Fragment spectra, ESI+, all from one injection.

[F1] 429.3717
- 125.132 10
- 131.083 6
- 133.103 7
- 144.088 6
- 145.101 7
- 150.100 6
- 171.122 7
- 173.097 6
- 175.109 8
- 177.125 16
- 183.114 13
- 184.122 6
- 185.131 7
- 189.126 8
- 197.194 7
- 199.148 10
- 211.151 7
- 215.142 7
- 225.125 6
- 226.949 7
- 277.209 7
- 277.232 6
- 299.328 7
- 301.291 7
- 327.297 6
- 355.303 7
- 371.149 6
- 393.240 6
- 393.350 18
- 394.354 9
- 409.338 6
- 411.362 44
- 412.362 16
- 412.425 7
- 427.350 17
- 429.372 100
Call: Best ion formula, uncertain: C29H49O2+. It comes off at 8.7 min.

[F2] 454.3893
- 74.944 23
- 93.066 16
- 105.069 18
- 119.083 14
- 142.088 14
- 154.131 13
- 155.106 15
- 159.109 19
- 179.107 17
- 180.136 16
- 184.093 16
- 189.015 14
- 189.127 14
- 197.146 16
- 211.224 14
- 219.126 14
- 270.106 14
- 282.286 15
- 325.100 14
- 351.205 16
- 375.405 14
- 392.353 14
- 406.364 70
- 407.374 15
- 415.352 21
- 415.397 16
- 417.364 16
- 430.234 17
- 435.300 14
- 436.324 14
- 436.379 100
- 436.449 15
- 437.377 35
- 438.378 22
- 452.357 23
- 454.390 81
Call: Best ion formula, uncertain: C27H52NO4+. Some main peaks are unassigned, so the spectrum may be mixed. It comes off at 8.7 min.

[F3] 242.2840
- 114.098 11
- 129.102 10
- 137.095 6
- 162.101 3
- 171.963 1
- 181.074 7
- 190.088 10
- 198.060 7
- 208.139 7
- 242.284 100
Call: Best ion formula, uncertain: C16H36N+. It comes off at 8.8 min.

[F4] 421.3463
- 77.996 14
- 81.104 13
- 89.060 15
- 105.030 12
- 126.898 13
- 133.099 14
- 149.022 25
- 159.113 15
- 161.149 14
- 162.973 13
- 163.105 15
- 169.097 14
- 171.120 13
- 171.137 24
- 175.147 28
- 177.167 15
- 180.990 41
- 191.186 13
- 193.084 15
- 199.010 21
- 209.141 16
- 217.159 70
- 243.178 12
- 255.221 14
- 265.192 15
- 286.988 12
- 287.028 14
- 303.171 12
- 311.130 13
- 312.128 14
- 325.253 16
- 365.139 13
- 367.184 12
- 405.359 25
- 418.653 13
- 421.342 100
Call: Low-mass fragments fit 89.060 C4H9O2+. Commonly read as 89.060 (polyethylene glycol unit), though other structures fit. It comes off at 8.8 min.

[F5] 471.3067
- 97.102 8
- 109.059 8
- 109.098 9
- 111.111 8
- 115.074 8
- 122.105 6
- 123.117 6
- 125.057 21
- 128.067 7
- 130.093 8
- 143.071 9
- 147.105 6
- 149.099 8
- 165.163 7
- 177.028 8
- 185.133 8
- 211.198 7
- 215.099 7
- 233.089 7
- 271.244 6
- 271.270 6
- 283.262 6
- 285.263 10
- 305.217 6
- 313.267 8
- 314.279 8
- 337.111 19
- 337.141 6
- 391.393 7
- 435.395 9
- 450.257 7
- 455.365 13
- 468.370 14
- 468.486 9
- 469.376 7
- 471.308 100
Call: Best ion formula, uncertain: C27H44NaO5+. Another ion of the same compound would help confirm this. It comes off at 8.8 min.

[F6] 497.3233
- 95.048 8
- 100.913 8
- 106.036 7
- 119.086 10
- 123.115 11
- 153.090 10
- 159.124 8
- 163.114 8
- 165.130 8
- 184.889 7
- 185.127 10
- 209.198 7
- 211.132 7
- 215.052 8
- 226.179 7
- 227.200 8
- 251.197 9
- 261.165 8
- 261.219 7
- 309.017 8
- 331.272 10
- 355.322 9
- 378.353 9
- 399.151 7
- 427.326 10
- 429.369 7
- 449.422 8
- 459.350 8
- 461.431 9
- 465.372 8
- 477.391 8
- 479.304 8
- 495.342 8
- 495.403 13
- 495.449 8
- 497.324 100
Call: Best ion formula, uncertain: C29H46NaO5+. Another ion of the same compound would help confirm this. It comes off at 8.9 min.

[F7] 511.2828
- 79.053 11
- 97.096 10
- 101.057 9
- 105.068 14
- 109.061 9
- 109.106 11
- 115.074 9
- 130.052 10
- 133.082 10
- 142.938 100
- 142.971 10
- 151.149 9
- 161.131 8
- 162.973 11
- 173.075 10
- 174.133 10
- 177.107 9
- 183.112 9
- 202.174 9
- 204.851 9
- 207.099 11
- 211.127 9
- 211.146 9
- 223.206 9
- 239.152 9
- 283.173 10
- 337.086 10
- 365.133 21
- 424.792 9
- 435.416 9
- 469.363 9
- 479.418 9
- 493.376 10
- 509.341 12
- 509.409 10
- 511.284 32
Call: Low-mass fragments fit 174.133 C6H16N5O+, 79.053 C6H7+. It comes off at 9.1 min.

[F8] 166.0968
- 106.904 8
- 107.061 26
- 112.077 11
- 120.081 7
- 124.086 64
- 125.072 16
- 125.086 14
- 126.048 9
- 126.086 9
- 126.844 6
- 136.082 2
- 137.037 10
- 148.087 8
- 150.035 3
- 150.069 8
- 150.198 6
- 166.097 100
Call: Best ion formula, uncertain: C8H12N3O+. A better scan would help confirm this. It comes off at 9.1 min.

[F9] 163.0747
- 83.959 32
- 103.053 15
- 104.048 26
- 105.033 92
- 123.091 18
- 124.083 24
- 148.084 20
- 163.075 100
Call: Best ion formula, uncertain: C10H11O2+. A better scan would help confirm this. It comes off at 9.3 min.

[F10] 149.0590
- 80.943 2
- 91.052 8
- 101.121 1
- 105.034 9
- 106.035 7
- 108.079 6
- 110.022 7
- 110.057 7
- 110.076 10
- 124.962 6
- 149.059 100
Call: Best ion formula, uncertain: C9H9O2+. A better scan would help confirm this. It comes off at 9.8 min.

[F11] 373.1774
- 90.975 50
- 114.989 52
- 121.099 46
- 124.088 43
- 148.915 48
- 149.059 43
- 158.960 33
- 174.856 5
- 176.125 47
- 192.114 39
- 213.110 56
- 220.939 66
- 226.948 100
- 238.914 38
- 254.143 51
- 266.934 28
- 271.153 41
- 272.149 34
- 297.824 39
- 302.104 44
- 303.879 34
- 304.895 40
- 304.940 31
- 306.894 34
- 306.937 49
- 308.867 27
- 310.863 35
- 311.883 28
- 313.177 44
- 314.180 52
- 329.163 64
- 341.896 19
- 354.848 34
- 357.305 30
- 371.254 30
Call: Best ion formula, uncertain: C20H25N2O5+. Another ion of the same compound would help confirm this. Some main peaks are unassigned, so the spectrum may be mixed. It comes off at 10.0 min.

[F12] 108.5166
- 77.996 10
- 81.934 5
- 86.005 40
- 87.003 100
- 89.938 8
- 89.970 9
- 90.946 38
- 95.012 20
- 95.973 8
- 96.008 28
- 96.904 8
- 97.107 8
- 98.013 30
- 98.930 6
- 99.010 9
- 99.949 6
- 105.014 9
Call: Unassigned. It comes off at 10.0 min.

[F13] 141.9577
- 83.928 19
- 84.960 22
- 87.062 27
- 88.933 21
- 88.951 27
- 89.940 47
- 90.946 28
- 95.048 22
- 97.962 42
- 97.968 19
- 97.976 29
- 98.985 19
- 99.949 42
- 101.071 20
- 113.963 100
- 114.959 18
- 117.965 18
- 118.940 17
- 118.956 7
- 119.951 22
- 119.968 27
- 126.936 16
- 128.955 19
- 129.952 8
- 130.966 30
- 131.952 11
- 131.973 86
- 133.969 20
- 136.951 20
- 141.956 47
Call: Reads as inorganic or metal-containing ion. It comes off at 10.0 min.

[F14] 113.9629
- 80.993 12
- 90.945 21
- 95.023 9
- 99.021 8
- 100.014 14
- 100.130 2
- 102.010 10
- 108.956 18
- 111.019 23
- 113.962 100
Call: Probably not a sample metabolite as such: iron adduct ion, FeC2H4NO+. A better scan would help confirm this. It comes off at 10.0 min.

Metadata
Source: Homo sapiens
Instrument: maXis
Preparation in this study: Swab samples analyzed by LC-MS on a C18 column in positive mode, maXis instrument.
Method: C18 column, positive mode, maXis
Material: skin swab, eye
Study: Surferbiome London
